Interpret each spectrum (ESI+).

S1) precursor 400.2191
m/z = 84.0439, relInt = 38, label = C4H6NO+
m/z = 86.0977, relInt = 85, label = C5H12N+
m/z = 101.0710, relInt = 100, label = C4H9N2O+
m/z = 110.0723, relInt = 43, label = C5H8N3+
m/z = 115.0870, relInt = 37, label = C5H11N2O+
m/z = 120.0821, relInt = 67, label = C8H10N+
m/z = 136.0756, relInt = 75, label = C8H10NO+
m/z = 143.1188, relInt = 50, label = C7H15N2O+
m/z = 157.0982, relInt = 94, label = C7H13N2O2+
m/z = 226.0840, relInt = 58, label = C9H12N3O4+ loss of C8H18N2O2
m/z = 226.1194, relInt = 92, label = C10H16N3O3+ loss of C7H14N2O3
m/z = 242.1485, relInt = 56
m/z = 251.1411, relInt = 52, label = C13H19N2O3+ loss of C4H11N3O3
m/z = 313.1511, relInt = 75, label = C13H21N4O5+ loss of C4H9NO
Result: Tentative composition C17H30N5O6+. May be an in-source fragment. Confidence 0.51. Retention 3.3 min.

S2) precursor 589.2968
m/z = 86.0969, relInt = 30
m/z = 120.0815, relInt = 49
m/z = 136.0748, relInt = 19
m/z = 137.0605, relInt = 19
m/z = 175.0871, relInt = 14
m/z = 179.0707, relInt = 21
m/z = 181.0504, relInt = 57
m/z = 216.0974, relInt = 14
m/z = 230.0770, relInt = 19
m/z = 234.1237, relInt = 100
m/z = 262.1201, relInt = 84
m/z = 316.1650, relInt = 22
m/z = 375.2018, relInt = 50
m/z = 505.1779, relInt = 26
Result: Fragments with one fitting formula: 120.0815 C8H10N+, 86.0969 C5H12N+. Often a marker: 120.0815 (phenylalanine immonium), 86.0969 (leucine or isoleucine immonium); isomers are possible. Retention 3.8 min.

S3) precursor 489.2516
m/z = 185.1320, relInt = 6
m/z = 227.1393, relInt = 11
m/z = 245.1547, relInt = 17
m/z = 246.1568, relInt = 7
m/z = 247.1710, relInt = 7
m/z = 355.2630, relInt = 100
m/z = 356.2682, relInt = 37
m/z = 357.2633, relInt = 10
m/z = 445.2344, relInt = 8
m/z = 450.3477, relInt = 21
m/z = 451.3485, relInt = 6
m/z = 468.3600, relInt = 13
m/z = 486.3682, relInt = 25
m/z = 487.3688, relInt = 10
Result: Ion C24H41O8S+, likely [M+H]+ of C24H40O8S; structure open. Retention 4.9 min.

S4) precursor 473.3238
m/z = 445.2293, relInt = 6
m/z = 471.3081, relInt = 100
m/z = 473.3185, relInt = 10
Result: Tentative composition C27H46NaO5+. Retention 5.9 min.

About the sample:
Sample origin: Acinonyx jubatus
Mass spectrometer: maXis
Preparation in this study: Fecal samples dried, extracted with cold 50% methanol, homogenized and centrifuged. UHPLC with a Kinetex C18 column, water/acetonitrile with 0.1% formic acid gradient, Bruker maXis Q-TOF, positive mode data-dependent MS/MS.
Extract: 50% methanol
Method: C18 UHPLC, maXis Q-TOF, positive mode
Material: feces
Treatment: beef-only diet
Project: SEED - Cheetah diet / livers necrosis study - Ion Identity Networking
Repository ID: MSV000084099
